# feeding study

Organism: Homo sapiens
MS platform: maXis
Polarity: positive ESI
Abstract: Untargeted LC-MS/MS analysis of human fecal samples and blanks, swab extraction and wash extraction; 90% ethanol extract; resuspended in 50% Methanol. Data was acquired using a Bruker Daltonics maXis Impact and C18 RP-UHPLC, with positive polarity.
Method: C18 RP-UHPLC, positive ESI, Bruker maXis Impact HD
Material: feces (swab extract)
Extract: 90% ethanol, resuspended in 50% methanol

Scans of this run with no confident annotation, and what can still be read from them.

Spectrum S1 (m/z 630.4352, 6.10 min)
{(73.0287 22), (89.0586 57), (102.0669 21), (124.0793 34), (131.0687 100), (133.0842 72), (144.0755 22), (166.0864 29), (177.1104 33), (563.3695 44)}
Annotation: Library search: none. Formula: undetermined. Small ions: 166.0864 C9H12NO2+, 73.0287 C3H5O2+.

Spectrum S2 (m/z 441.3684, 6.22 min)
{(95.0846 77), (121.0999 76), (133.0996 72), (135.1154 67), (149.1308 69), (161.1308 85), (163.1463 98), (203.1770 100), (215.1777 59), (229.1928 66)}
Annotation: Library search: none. Formula: undetermined.

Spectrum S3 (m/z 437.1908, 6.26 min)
{(95.0847 18) = C7H11+, (107.0857 19) = C8H11+, (121.0998 23), (123.0802 15) = C8H11O+, (133.1012 23) = C10H13+, (147.1150 17), (161.1317 26) = C12H17+, (163.1452 23), (203.1805 16), (437.1904 100) = precursor}
Annotation: [M+Na]+ of C24H30O6; best candidate, uncertain: Eplerenone, COC(=O)C1CC2=CC(=O)CCC2(C)C23OC2CC2(C)C(CCC24CCC(=O)O4)C13. This scan alone may not settle the call.
Structure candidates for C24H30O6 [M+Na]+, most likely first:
Eplerenone, COC(=O)C1CC2=CC(=O)CCC2(C)C23OC2CC2(C)C(CCC24CCC(=O)O4)C13 51%
other 49%

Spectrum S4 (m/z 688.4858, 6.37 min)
{(89.0594 15) = C4H9O2+, (103.0760 11) = C5H11O2+, (123.0414 8), (131.0704 100) = C6H11O3+, (133.0860 22) = C6H13O3+, (166.0903 11), (177.1133 10), (189.1119 15) = C9H17O4+, (197.0785 10), (621.4192 21) = C32H61O11+ (loss of CH9NO2)}
Annotation: Best ion formula, uncertain: C33H70NO13+. This spectrum alone may not be enough to confirm it.

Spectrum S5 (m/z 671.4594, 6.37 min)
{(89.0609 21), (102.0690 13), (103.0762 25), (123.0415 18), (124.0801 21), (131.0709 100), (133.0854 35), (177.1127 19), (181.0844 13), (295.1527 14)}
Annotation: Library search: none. Formula: undetermined. Small ions: 133.0854 C6H13O3+.

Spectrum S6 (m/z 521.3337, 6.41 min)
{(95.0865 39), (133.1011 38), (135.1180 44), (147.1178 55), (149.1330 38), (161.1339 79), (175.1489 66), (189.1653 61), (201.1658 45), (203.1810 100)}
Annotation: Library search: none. Formula: undetermined. Small ions: 133.1011 C10H13+.

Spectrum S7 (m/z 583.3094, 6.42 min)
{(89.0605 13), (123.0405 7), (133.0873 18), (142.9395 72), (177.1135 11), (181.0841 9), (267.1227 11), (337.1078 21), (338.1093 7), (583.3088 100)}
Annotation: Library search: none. Formula: undetermined.

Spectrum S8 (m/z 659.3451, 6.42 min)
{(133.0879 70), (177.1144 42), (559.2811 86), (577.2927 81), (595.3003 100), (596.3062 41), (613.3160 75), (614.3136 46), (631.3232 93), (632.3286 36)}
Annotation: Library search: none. Formula: undetermined.

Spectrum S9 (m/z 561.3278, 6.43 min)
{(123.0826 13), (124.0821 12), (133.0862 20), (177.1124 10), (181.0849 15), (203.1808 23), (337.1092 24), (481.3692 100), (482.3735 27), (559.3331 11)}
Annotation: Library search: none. Formula: undetermined. Neutral losses: SO3 to 481.3692. Small ions: 133.0862 C6H13O3+.

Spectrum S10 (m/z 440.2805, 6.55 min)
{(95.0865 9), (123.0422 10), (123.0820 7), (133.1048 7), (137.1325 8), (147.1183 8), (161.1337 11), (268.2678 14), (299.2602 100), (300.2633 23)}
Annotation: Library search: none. Formula: undetermined. Neutral losses: C2H8NO4P to 299.2602. Small ions: 137.1325 C10H17+.

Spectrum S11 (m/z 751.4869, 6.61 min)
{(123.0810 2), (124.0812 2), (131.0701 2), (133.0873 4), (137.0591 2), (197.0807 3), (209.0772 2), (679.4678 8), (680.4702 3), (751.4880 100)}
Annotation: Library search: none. Formula: undetermined. Small ions: 131.0701 C6H11O3+.

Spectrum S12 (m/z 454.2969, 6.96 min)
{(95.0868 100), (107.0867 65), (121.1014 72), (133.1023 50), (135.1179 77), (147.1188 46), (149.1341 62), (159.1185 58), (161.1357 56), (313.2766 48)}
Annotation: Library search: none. Formula: undetermined. Neutral losses: C2H8NO4P to 313.2766. Small ions: 121.1014 C9H13+.

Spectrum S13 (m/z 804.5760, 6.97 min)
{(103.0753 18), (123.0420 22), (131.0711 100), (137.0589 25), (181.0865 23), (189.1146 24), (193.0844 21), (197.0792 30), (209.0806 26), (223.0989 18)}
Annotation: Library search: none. Formula: undetermined. Small ions: 103.0753 C5H11O2+.

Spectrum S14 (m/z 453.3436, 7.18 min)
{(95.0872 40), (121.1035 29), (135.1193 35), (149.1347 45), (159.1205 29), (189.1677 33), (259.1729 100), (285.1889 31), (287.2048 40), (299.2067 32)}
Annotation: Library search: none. Formula: undetermined.

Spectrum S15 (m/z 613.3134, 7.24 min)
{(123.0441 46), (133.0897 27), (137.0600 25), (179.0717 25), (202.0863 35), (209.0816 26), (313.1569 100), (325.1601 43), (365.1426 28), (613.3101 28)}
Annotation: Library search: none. Formula: undetermined. Small ions: 137.0600 C8H9O2+, 123.0441 C7H7O2+.
